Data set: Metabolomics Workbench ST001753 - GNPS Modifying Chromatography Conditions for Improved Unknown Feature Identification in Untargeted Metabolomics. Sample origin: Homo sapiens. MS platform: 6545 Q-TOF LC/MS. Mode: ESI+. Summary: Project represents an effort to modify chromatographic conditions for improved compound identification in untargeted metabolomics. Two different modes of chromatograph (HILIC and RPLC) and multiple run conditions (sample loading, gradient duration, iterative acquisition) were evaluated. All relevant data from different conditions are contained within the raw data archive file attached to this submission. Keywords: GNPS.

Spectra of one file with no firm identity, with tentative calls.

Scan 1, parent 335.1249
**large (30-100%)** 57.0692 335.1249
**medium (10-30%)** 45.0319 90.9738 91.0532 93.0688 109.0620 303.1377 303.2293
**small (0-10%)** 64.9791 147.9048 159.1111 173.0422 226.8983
Best ion formula, uncertain: C19H20NaO4+.

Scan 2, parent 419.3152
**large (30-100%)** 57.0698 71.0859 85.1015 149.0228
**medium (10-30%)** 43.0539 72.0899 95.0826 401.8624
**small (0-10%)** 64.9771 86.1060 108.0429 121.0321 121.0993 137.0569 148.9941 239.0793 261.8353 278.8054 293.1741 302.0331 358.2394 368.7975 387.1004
[M+H]+ of C26H42O4; a weak lead is Diisononyl phthalate, CC(C)CCCCCCOC(=O)c1ccccc1C(=O)OCCCCCCC(C)C or something close to it. Class: Benzene and substituted derivatives.
Fragment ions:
- m/z 43.0539 C3H7+
- m/z 57.0698 C4H9+
- m/z 71.0859 C5H11+
- m/z 85.1015 C6H13+
- m/z 149.0228 C8H5O3+
- m/z 293.1741 C17H25O4+ (C9H18 lost)
Structure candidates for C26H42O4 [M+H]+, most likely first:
- Diisononyl phthalate, CC(C)CCCCCCOC(=O)c1ccccc1C(=O)OCCCCCCC(C)C (0.67)
- Bis(3,5,5-trimethylhexyl) phthalate, CC(CCOC(=O)c1ccccc1C(=O)OCCC(C)CC(C)(C)C)CC(C)(C)C (0.08)
- not listed (0.25)

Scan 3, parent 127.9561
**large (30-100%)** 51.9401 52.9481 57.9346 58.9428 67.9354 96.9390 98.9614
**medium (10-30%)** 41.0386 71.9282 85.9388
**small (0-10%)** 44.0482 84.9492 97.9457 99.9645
Likely inorganic or metal-containing ion.

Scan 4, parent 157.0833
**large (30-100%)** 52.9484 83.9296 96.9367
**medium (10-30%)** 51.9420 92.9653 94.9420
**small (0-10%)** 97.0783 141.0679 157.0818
Likely inorganic or metal-containing ion.

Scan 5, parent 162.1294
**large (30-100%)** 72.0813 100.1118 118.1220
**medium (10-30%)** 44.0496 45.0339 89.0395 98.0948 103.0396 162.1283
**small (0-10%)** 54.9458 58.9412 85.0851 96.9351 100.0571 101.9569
Small ions: 100.1118 C6H14N+, 44.0496 C2H6N+.

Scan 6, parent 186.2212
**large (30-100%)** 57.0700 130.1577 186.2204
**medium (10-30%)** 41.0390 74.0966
Composition C12H28N+; not identified further. Class: Organonitrogen compounds.
Fragment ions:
- m/z 41.0390 C3H5+ (C9H23N lost)
- m/z 57.0700 C4H9+ (C8H19N lost)
- m/z 74.0966 C4H12N+ (C8H16 lost)
- m/z 186.2204 precursor

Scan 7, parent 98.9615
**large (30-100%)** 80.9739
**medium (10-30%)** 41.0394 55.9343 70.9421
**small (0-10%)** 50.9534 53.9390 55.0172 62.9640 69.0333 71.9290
Likely inorganic or metal-containing ion.

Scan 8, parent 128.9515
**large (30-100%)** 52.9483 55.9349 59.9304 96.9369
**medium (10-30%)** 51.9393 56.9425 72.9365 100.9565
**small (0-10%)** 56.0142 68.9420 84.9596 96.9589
Likely inorganic or metal-containing ion.

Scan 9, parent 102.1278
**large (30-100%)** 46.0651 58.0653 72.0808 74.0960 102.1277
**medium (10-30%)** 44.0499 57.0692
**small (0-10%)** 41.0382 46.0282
[M+H]+ of C6H15N, probably Triethylamine, CCN(CC)CC. Class: Organonitrogen compounds.
Fragment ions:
- m/z 41.0382 C3H5+ (C3H11N lost)
- m/z 44.0499 C2H6N+ (C4H10 lost)
- m/z 46.0651 C2H8N+ (C4H8 lost)
- m/z 57.0692 C4H9+ (C2H7N lost)
- m/z 58.0653 C3H8N+ (C3H8 lost)
- m/z 72.0808 C4H10N+ (C2H6 lost)
- m/z 74.0960 C4H12N+ (C2H4 lost)
- m/z 102.1277 precursor
Structure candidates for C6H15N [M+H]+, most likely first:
- Triethylamine, CCN(CC)CC (0.80)
- not listed (0.20)

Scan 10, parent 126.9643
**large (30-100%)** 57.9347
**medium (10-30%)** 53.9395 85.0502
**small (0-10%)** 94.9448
Likely inorganic or metal-containing ion.

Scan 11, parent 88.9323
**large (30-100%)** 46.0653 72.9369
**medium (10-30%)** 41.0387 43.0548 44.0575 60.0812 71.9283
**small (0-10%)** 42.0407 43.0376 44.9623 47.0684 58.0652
Probably not a sample metabolite as such: iron adduct ion, FeHO2+.

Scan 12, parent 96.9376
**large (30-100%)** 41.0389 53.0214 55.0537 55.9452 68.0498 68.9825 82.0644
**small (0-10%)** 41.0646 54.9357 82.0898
Likely inorganic or metal-containing ion.

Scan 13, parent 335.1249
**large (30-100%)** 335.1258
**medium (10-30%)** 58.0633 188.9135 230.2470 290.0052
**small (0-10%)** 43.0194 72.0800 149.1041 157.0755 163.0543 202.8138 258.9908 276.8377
Small ions: 157.0755 C10H9N2+, 72.0800 C4H10N+.

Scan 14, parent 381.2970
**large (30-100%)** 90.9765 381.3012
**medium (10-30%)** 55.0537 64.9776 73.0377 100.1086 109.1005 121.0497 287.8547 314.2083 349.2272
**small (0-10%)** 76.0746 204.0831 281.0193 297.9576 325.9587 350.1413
Small ions: 109.1005 C8H13+, 76.0746 C3H10NO+, 55.0537 C4H7+.

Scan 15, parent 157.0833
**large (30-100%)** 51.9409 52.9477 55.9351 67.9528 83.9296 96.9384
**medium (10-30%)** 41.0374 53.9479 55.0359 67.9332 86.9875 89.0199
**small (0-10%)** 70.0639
Likely inorganic or metal-containing ion.
